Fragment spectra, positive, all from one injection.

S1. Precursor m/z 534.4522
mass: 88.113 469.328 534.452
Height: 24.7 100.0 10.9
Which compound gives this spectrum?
Tentative composition C33H60NO4+. This scan alone may not settle the call. Some main peaks are unassigned, so the spectrum may be mixed. tR 5.4 min.

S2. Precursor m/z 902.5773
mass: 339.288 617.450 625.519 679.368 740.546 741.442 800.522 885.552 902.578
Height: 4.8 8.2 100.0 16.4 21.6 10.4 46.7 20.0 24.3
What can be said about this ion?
Tentative composition C47H85NO13P+. Class: Glycerophospholipids. This scan alone may not settle the call. (p = 0.81). tR 5.4 min.
Fragment ions: m/z 339.288 C21H39O3+ | m/z 679.368 C32H58NO12P+• | m/z 800.522 C46H75NO8P+ | m/z 885.552 C47H82O13P+ (loss of NH3) | m/z 902.578 precursor

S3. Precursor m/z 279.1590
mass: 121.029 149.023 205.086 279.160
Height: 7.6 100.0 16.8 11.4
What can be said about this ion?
Tentatively Dibutyl phthalate, CCCCOC(=O)c1ccccc1C(=O)OCCCC or a related isomer (C16H22O4, [M+H]+). Class: Benzene and substituted derivatives. (p = 0.52). tR 5.4 min.
Possible structures for C16H22O4 [M+H]+ (probability): Dibutyl phthalate, CCCCOC(=O)c1ccccc1C(=O)OCCCC 41% | Octyl hydrogen phthalate, CCCCCCCCOC(=O)c1ccccc1C(=O)O 10% | Butyl isobutyl phthalate, CCCCOC(=O)c1ccccc1C(=O)OCC(C)C 8% | Diisobutyl phthalate, CC(C)COC(=O)c1ccccc1C(=O)OCC(C)C 8% | none of these 33%
Fragment ions: m/z 121.029 C7H5O2+ | m/z 149.023 C8H5O3+ | m/z 205.086 C12H13O3+ (loss of C4H10O) | m/z 279.160 precursor

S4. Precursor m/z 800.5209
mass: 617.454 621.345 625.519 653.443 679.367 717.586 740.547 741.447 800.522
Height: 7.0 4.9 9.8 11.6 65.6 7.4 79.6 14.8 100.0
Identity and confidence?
Tentative composition C44H76NNaO8P+. tR 5.4 min.

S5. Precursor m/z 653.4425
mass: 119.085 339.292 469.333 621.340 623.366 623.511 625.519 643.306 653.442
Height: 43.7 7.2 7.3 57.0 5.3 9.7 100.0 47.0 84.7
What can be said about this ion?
Tentative composition C40H61O7+. Another ion of the same compound would help confirm this. Some main peaks are unassigned, so the spectrum may be mixed. tR 5.4 min.

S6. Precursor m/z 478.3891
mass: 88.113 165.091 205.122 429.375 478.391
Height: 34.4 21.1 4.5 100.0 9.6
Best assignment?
Tentative composition C29H52NO4+. tR 5.4 min.

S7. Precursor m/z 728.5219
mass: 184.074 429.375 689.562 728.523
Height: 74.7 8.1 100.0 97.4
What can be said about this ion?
Tentative composition C40H75NO8P+. tR 5.4 min.

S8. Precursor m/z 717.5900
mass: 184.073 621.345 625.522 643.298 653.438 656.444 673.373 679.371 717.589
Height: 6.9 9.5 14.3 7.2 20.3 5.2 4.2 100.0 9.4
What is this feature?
The ion is C40H82N2O6P+. Some main peaks are unassigned, so the spectrum may be mixed. tR 5.4 min.

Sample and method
Source: Mus musculus
Run details: genotype: Abca1/Abcg1 double knockout, cone specific; time: 1 year old; material: retinal tissue
Study: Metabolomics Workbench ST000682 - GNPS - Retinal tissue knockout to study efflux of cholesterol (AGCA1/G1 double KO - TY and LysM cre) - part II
